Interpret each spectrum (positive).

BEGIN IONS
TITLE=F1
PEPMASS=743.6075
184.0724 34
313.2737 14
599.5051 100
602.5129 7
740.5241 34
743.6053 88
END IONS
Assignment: Best ion formula, uncertain: C42H84N2O6P+. This scan alone may not settle the call. RT = 6.3 min

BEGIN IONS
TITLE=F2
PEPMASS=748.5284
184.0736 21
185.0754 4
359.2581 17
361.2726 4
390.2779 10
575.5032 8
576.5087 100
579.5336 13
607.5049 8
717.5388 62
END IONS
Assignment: Best ion formula, uncertain: C43H75NO7P+. RT = 6.3 min

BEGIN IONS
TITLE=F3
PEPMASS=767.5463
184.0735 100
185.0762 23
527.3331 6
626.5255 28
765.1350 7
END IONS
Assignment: Precursor loses C2H8NO4P to 626.5255. Best ion formula, uncertain: C43H77NO8P+. What was isolated is the M+1 isotope of that ion. Estimated probability 0.52. RT = 6.4 min

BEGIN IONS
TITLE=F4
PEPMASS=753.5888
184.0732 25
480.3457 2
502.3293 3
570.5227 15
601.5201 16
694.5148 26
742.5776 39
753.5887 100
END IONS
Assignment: Precursor loses C3H9N to 694.5148. Best ion formula, uncertain: C43H82N2O6P+. This scan alone may not settle the call. Estimated probability 0.70. RT = 6.5 min

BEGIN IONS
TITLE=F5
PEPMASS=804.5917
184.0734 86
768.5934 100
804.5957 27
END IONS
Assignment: Best ion formula, uncertain: C47H83NO7P+. RT = 6.6 min

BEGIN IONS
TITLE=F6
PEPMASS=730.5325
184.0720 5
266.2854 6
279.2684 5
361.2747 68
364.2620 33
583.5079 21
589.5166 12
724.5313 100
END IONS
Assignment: Ion formula C40H77NO8P+; adduct and structure open. Class: Glycerophospholipids. Estimated probability 0.96. RT = 6.6 min

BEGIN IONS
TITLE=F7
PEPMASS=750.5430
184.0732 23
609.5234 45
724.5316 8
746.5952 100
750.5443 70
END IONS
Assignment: Precursor loses C2H8NO4P to 609.5234. Best ion formula, uncertain: C43H77NO7P+. This scan alone may not settle the call. RT = 6.6 min

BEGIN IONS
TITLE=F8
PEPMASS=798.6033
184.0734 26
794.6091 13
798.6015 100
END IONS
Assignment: C45H85NO8P+; most likely C45H84NO8P as [M+H]+. No structure assigned. Class: Glycerophospholipids. Estimated probability 0.81. RT = 6.6 min

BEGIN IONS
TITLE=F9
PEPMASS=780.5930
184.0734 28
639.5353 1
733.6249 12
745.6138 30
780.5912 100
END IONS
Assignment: Best ion formula, uncertain: C45H83NO7P+. RT = 6.7 min

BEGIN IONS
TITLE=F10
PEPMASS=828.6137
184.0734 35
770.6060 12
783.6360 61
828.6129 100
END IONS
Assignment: Best ion formula, uncertain: C46H87NO9P+. RT = 6.7 min

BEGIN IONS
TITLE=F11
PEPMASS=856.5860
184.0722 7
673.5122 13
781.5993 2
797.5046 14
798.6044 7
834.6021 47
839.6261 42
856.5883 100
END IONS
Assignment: Best ion formula, uncertain: C48H84NNaO8P+. Another ion of the same compound would help confirm this. RT = 6.7 min

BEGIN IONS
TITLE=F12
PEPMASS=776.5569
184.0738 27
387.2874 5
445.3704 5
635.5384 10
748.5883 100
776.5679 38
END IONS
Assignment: Precursor loses C2H8NO4P to 635.5384. Best ion formula, uncertain: C45H79NO7P+. This scan alone may not settle the call. Much of the strong signal is not assigned to this ion. RT = 6.7 min

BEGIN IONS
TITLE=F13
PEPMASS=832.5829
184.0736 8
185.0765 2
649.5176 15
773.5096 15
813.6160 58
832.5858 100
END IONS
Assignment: Precursor loses C3H9N to 773.5096. Ion formula C46H84NNaO8P+; adduct and structure open. Another ion of the same compound would help confirm this. RT = 6.8 min

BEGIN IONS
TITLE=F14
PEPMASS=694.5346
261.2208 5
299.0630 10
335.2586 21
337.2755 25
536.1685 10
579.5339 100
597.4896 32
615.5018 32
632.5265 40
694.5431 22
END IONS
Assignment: Best ion formula, uncertain: C37H77NO8P+. This scan alone may not settle the call. RT = 6.9 min

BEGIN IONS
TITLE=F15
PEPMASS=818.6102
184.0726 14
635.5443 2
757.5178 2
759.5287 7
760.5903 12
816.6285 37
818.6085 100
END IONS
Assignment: Best ion formula, uncertain: C48H85NO7P+. This scan alone may not settle the call. RT = 7.0 min

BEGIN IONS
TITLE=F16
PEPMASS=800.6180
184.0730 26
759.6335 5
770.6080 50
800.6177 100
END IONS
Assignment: Precursor loses CH2O to 770.6080. C45H87NO8P+; most likely C45H86NO8P as [M+H]+. No structure assigned. Class: Glycerophospholipids. Estimated probability 0.89. RT = 7.0 min

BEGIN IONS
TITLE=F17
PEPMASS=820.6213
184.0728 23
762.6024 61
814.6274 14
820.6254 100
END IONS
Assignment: Ion formula C48H87NO7P+; adduct and structure open. RT = 7.0 min

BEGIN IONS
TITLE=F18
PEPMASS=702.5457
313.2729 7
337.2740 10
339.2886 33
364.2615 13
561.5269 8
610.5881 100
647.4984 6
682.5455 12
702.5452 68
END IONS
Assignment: Best ion formula, uncertain: C39H77NO7P+. RT = 7.1 min

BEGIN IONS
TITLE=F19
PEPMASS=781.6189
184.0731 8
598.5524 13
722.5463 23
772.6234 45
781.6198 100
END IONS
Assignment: Precursor loses C3H9N to 722.5463. Ion formula C43H87N2NaO6P+; adduct and structure open. RT = 7.1 min

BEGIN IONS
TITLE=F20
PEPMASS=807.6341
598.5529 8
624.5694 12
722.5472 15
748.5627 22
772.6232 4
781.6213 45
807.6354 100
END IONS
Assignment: Ion formula C45H89N2NaO6P+; adduct and structure open. Estimated probability 0.92. RT = 7.1 min

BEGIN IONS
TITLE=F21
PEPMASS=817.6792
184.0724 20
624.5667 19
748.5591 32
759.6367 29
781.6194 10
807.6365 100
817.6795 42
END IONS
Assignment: Best ion formula, uncertain: C46H94N2O7P+. Much of the strong signal is not assigned to this ion. RT = 7.1 min

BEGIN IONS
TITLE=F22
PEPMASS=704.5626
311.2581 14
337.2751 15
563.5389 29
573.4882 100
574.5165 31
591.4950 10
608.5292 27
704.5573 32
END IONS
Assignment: Precursor loses C2H8NO4P to 563.5389. Formula candidates: C39H79NO7P+ (98% of fragment height); C46H74NO4+ (98% of fragment height). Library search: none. RT = 7.1 min

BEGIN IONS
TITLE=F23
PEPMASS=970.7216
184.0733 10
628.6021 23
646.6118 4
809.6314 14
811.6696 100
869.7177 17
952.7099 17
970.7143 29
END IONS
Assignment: Precursor loses H2O to 952.7099. Likely the lipid Hex2Cer 42:3;O2 (C54H99NO13, [M+H]+). Estimated probability 0.76. RT = 7.2 min

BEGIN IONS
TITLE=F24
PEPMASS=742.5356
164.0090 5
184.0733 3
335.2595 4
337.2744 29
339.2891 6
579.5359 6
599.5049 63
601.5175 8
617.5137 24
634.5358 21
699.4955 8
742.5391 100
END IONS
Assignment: Precursor loses C2H8NO4P to 601.5175. C39H78NNaO8P+; most likely C39H78NO8P as [M+Na]+. No structure assigned. Class: Glycerophospholipids. Estimated probability 0.77. RT = 7.3 min

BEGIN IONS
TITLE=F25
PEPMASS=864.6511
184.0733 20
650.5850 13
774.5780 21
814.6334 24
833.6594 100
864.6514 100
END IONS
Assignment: Best ion formula, uncertain: C50H91NO8P+. RT = 7.3 min

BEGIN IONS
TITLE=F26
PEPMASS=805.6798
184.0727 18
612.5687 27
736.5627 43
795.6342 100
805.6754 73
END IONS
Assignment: Best ion formula, uncertain: C45H94N2O7P+. Much of the strong signal is not assigned to this ion. RT = 7.4 min

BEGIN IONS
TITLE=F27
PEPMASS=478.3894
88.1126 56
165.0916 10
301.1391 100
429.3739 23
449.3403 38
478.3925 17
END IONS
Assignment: Small ions: 165.0916 C10H13O2+, 88.1126 C5H14N+. Formula: undetermined. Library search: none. RT = 7.5 min

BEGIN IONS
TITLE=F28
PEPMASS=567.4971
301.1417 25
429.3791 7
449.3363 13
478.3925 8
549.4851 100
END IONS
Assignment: Precursor loses H2O to 549.4851. Formula candidates: C35H67O5+ (49% of fragment height). Top candidate: [M+H]+ of C35H66O5. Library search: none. RT = 7.5 min

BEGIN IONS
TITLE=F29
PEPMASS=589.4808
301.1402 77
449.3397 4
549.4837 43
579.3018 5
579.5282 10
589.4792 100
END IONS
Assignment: Best ion formula, uncertain: C35H66NaO5+. This scan alone may not settle the call. RT = 7.5 min

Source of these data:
Run type: pooled QC
Method: QTOF positive mode
Study: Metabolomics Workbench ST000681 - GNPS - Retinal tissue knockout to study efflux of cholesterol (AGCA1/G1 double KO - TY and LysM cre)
